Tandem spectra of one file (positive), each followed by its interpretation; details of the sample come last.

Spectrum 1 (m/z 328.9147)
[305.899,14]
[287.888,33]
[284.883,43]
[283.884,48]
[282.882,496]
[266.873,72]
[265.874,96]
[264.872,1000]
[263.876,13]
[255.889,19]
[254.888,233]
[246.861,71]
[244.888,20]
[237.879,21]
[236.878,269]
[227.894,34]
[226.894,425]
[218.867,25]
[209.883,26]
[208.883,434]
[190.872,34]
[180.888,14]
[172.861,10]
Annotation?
Likely inorganic or metal-containing ion. Retention 7.7 min.

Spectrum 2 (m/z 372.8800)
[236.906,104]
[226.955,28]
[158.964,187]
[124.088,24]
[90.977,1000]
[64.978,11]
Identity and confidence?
Likely inorganic or metal-containing ion. Retention 7.7 min.

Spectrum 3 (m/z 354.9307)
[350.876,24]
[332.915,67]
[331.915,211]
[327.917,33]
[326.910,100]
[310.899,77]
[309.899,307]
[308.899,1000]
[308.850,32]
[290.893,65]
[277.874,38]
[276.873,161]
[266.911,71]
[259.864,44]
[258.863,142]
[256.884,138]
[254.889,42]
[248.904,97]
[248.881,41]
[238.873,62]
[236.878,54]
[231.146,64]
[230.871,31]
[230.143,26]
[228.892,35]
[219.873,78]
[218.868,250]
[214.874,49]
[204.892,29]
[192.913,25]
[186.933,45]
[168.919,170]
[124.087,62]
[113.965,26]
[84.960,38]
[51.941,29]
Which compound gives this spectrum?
Likely inorganic or metal-containing ion. Retention 7.7 min.

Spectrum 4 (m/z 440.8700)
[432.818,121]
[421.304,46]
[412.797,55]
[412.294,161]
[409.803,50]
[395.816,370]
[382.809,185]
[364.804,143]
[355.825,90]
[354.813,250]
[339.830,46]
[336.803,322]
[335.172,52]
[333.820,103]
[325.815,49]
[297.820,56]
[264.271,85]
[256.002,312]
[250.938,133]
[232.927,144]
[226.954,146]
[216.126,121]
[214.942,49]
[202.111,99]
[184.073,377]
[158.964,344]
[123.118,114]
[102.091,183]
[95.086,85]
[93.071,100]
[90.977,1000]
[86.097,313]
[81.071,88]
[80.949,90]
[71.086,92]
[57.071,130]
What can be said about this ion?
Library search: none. No formula scored well. Fragments with one fitting formula: 95.086 C7H11+, 93.071 C7H9+, 86.097 C5H12N+, 81.071 C6H9+, 71.086 C5H11+, 57.071 C4H9+. Retention 7.7 min.

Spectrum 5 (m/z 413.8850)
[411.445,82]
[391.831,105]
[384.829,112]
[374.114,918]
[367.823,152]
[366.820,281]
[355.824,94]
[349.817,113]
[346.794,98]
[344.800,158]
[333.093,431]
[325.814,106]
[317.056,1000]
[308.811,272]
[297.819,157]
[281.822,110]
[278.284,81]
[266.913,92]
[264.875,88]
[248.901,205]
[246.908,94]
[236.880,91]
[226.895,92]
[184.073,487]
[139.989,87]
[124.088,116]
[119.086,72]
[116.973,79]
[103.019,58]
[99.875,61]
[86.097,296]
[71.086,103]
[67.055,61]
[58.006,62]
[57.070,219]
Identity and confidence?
Likely inorganic or metal-containing ion. A better scan would help confirm this. Retention 7.7 min.

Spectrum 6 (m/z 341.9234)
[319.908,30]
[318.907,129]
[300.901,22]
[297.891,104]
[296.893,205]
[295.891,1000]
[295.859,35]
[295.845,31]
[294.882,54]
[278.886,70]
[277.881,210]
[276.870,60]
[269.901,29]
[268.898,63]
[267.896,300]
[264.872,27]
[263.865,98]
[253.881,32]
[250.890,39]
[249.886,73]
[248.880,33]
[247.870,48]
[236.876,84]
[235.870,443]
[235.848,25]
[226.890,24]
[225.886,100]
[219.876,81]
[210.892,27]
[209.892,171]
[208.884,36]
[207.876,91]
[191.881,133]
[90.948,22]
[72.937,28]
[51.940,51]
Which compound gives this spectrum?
Likely inorganic or metal-containing ion. Retention 7.7 min.

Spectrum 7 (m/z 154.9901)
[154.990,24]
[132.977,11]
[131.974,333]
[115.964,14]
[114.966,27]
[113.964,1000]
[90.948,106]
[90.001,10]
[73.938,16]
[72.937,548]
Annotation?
Likely inorganic or metal-containing ion. Retention 7.7 min.

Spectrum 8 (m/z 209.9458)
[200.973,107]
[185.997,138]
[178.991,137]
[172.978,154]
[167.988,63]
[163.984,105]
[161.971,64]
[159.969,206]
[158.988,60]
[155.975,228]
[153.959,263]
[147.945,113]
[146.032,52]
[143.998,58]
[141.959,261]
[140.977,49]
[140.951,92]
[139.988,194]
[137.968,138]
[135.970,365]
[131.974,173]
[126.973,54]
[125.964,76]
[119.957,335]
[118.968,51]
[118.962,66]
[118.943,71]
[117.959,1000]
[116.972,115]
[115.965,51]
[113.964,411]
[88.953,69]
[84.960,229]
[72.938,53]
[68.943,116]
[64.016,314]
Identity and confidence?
Likely inorganic or metal-containing ion. Retention 7.7 min.

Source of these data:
Source: Homo sapiens
Instrument: Q Exactive
Study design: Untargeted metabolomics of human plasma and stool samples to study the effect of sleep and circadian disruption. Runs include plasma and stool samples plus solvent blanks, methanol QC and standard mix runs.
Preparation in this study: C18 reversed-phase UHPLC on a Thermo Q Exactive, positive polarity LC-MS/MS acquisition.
Material: feces
Method: C18 RP-UHPLC, positive mode, Q Exactive
Study: ONR HumanStudy
